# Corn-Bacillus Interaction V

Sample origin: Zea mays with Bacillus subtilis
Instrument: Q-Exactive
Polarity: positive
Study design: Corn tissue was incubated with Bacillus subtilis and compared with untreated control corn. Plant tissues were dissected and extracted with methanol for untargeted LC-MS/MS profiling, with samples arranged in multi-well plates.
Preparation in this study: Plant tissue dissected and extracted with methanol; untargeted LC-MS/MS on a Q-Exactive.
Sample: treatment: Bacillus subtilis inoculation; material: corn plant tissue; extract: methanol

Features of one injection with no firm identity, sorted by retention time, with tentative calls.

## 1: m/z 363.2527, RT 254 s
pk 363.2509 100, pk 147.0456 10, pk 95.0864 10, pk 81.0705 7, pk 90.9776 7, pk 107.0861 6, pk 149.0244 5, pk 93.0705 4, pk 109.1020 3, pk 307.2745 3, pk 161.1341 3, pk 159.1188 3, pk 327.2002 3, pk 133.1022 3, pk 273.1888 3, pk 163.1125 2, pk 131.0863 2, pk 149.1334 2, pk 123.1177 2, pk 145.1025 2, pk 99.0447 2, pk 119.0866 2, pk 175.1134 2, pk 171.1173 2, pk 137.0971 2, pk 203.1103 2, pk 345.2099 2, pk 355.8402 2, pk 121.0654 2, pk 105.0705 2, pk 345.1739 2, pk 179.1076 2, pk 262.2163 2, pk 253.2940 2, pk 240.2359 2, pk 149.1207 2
The ion is C22H35O4+. A better scan would help confirm this. Estimated probability 0.90.
Assigned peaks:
- 81.0705 C6H9+
- 93.0705 C7H9+
- 95.0864 C7H11+
- 99.0447 C5H7O2+
- 105.0705 C8H9+
- 107.0861 C8H11+
- 109.1020 C8H13+
- 119.0866 C9H11+
- 121.0654 C8H9O+
- 123.1177 C9H15+
- 131.0863 C10H11+
- 133.1022 C10H13+
- 137.0971 C9H13O+
- 149.0244 C8H5O3+
- 149.1334 C11H17+
- 163.1125 C11H15O+
- 171.1173 C13H15+
- 179.1076 C11H15O2+
- 363.2509 C22H35O4+ (precursor)

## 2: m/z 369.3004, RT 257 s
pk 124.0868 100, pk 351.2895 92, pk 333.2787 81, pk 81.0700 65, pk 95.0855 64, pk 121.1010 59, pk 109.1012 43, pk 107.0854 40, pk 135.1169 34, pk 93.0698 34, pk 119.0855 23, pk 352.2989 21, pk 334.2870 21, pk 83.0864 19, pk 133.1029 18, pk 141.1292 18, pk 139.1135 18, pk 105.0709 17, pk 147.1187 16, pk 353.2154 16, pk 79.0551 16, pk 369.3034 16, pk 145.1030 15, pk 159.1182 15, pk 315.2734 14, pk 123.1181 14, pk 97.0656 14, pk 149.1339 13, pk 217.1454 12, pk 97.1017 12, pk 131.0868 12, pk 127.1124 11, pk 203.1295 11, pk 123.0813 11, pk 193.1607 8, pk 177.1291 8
The ion is C22H41O4+. Estimated probability 0.93.
Assigned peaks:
- 79.0551 C6H7+
- 81.0700 C6H9+
- 83.0864 C6H11+
- 93.0698 C7H9+
- 95.0855 C7H11+
- 97.0656 C6H9O+
- 97.1017 C7H13+
- 105.0709 C8H9+
- 107.0854 C8H11+
- 109.1012 C8H13+
- 119.0855 C9H11+
- 121.1010 C9H13+
- 123.0813 C8H11O+
- 127.1124 C8H15O+
- 135.1169 C10H15+
- 333.2787 C22H37O2+ loss of 2 H2O
- 334.2870 C22H38O2+•
- 351.2895 C22H39O3+ loss of H2O
- 369.3034 C22H41O4+ (precursor)

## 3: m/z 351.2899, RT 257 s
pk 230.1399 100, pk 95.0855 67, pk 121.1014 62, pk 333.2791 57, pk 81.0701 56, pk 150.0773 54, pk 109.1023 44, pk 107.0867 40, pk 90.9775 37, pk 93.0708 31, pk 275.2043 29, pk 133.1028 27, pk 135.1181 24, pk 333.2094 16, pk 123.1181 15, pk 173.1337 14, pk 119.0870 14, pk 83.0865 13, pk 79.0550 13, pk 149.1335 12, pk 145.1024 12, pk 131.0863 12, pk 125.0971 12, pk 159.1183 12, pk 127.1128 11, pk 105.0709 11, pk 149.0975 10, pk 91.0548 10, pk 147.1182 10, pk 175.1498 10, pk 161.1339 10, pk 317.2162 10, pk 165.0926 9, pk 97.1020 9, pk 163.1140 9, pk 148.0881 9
The ion is C22H39O3+. A better scan would help confirm this.

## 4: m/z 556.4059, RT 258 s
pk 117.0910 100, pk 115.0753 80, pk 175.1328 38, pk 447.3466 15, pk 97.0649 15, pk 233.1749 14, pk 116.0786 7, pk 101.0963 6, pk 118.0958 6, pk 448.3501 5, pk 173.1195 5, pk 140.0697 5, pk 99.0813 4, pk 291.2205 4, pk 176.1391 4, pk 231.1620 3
Likely formula C27H54O10 ([M+NH4]+, ion C27H58NO10+). A better scan would help confirm this. Estimated probability 0.90.
Assigned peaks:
- 97.0649 C6H9O+
- 99.0813 C6H11O+
- 101.0963 C6H13O+
- 115.0753 C6H11O2+
- 117.0910 C6H13O2+
- 175.1328 C9H19O3+
- 233.1749 C12H25O4+

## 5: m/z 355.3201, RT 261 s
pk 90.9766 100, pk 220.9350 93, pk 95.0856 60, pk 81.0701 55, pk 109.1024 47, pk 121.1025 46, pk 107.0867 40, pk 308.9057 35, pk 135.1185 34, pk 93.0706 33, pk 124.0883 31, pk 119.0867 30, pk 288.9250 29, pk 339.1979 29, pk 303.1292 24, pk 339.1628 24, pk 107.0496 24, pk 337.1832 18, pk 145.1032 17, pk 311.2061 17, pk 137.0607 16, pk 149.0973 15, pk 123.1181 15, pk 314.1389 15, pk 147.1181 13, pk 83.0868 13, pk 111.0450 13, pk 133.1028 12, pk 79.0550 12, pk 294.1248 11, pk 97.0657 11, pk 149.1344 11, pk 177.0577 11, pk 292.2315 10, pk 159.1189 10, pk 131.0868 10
Low-mass fragments fit 137.0607 C8H9O2+, 111.0450 C6H7O2+, 107.0496 C7H7O+, 97.0657 C6H9O+, 95.0856 C7H11+, 93.0706 C7H9+, 81.0701 C6H9+, 79.0550 C6H7+. Formula: undetermined. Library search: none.

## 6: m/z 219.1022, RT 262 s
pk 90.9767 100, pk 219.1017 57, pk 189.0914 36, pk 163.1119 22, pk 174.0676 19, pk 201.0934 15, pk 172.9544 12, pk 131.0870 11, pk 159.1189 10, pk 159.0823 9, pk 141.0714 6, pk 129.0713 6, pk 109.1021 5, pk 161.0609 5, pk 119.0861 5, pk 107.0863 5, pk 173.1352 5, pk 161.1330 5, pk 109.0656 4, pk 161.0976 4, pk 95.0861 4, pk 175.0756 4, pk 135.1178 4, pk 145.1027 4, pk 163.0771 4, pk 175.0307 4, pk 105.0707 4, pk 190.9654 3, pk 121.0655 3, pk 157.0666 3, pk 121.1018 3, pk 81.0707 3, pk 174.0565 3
The ion is C13H15O3+.

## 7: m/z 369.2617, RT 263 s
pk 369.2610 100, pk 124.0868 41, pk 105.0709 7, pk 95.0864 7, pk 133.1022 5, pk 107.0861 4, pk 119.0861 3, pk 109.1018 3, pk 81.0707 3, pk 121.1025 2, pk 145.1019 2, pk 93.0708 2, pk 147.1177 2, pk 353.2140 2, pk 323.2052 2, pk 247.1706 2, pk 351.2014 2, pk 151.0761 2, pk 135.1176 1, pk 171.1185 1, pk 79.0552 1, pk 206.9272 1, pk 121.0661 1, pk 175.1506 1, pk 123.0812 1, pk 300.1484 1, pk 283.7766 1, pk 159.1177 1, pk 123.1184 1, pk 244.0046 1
Low-mass fragments fit 133.1022 C10H13+, 119.0861 C9H11+, 109.1018 C8H13+, 107.0861 C8H11+, 105.0709 C8H9+, 95.0864 C7H11+, 81.0707 C6H9+. Formula: undetermined. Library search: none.

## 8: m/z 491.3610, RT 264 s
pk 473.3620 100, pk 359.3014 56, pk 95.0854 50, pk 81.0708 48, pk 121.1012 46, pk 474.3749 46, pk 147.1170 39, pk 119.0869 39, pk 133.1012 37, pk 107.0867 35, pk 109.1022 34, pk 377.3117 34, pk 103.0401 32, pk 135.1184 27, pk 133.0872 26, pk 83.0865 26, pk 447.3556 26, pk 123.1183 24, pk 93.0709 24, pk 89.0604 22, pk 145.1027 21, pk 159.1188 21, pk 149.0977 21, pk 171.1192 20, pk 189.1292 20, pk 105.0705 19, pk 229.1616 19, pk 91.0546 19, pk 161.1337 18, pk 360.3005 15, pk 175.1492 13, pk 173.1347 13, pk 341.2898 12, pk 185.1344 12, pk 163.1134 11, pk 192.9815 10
Low-mass fragments fit 147.1170 C11H15+, 133.1012 C10H13+, 121.1012 C9H13+, 109.1022 C8H13+, 105.0705 C8H9+, 95.0854 C7H11+, 93.0709 C7H9+, 91.0546 C7H7+, 89.0604 C4H9O2+, 83.0865 C6H11+, 81.0708 C6H9+. Often a marker: 91.0546 (benzyl or tropylium), 89.0604 (polyethylene glycol unit); isomers are possible. Formula: undetermined. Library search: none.
